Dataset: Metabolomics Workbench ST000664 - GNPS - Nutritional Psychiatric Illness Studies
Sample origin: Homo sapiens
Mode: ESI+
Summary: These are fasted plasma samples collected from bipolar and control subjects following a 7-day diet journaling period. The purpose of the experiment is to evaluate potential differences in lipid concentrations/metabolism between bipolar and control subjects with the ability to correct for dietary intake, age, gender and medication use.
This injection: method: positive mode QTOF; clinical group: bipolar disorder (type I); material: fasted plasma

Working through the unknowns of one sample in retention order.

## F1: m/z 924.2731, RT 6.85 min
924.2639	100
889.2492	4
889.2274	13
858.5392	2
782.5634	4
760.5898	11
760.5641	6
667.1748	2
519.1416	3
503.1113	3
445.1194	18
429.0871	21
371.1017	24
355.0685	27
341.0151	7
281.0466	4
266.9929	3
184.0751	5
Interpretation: Likely siloxane background ion. (p = 0.95)

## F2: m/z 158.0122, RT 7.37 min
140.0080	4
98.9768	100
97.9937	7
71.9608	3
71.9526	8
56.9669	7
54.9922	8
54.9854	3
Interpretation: Likely inorganic or metal-containing ion. (p = 0.80)

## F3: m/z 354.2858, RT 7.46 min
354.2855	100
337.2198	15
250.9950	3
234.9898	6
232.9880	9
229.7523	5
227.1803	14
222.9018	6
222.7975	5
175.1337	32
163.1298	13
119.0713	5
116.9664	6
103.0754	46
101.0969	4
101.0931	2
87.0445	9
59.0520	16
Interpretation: Small ions: 119.0713 C5H11O3+, 101.0969 C6H13O+, 87.0445 C4H7O2+. No formula scored well. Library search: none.

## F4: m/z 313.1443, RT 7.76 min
313.1432	36	C19H21O4+ (precursor)
295.2357	3
239.0725	4
222.1208	3
205.0880	30
149.0236	100	C8H5O3+ loss of C11H16O
121.0290	4
91.0551	83	C7H7+
59.0631	4
Interpretation: Likely Benzyl butyl phthalate, CCCCOC(=O)c1ccccc1C(=O)OCc1ccccc1 or a close isomer (C19H20O4, [M+H]+). (p = 0.81).
Possible structures for C19H20O4 [M+H]+ (probability): Benzyl butyl phthalate, CCCCOC(=O)c1ccccc1C(=O)OCc1ccccc1, p=0.45 | not listed, p=0.55

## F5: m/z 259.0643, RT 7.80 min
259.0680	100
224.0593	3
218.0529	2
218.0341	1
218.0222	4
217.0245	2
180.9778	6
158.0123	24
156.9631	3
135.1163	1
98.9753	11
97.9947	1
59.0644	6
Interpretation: Probably not a sample metabolite as such: iron adduct ion, FeC13H17NO+. (p = 0.67)

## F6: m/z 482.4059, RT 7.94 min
482.4041	100	C25H56NO7+ (precursor)
465.4350	2
465.4006	2
465.3749	14
465.1280	2
447.1175	2
441.2998	2
413.3068	2
373.1089	2
283.1747	52	C12H27O7+ loss of C13H29N
225.0578	2
196.0460	2
195.1226	3	C8H19O5+
195.0399	2
177.1113	6
133.0862	11
116.9676	1
89.0598	7
Interpretation: Tentative composition C25H56NO7+. The call may need more than this one scan. (p = 0.63).
Possible structures for C25H52O7 [M+NH4]+ (probability): CCCCCCCCCCCCCOCCOCCOCCOCCOCCOCCO, p=0.14 | CCCCCCCCCCCC(C)OCCOCCOCCOCCOCCOCCO (in silico), p=0.05 | not listed, p=0.81

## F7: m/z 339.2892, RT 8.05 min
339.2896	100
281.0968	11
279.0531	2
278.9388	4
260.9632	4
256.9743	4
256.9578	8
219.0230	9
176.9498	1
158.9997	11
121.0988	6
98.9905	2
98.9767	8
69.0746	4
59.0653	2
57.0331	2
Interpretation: The ion is C21H39O3+. May be an in-source fragment.

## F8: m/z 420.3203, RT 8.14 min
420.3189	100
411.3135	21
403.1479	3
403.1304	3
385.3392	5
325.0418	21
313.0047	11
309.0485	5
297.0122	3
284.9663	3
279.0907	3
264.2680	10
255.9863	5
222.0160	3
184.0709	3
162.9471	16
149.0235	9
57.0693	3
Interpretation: Small ions: 57.0693 C4H9+. No formula scored well. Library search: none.
